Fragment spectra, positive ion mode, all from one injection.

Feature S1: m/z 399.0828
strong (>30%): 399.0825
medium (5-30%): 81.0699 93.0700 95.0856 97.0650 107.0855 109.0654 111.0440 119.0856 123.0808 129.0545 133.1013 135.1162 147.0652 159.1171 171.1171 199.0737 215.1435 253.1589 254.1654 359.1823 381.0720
Fragments with one fitting formula: 171.1171 C13H15+, 159.1171 C12H15+, 135.1162 C10H15+, 133.1013 C10H13+, 123.0808 C8H11O+, 119.0856 C9H11+, 109.0654 C7H9O+, 107.0855 C8H11+, 97.0650 C6H9O+, 95.0856 C7H11+, 93.0700 C7H9+, 81.0699 C6H9+. Elutes at 9.8 min.

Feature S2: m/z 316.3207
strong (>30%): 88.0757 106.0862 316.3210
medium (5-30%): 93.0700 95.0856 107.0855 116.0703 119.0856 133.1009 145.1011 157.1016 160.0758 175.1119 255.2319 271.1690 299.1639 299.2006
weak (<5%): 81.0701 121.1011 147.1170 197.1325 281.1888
Fragments with one fitting formula: 116.0703 C5H10NO2+, 107.0855 C8H11+, 106.0862 C4H12NO2+, 95.0856 C7H11+, 93.0700 C7H9+, 88.0757 C4H10NO+, 81.0701 C6H9+. Elutes at 9.8 min.

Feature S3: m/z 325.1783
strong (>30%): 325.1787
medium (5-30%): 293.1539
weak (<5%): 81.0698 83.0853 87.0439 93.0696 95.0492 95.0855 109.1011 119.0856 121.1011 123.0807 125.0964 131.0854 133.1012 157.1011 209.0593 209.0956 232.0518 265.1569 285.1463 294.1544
Fragments with one fitting formula: 157.1011 C12H13+, 133.1012 C10H13+, 131.0854 C10H11+, 125.0964 C8H13O+, 121.1011 C9H13+, 119.0856 C9H11+, 109.1011 C8H13+, 95.0855 C7H11+, 93.0696 C7H9+, 87.0439 C4H7O2+, 83.0853 C6H11+, 81.0698 C6H9+. Elutes at 9.9 min.

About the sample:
Source given for the study: environmental samples
Acquired on: Q Exactive
Preparation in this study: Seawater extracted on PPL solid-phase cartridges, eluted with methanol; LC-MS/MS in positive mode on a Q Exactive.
Material: seawater dissolved organic matter
Extract: PPL solid-phase extraction
Method: positive mode
Project: Marine DOM Hawaii K-Bay Survey
MassIVE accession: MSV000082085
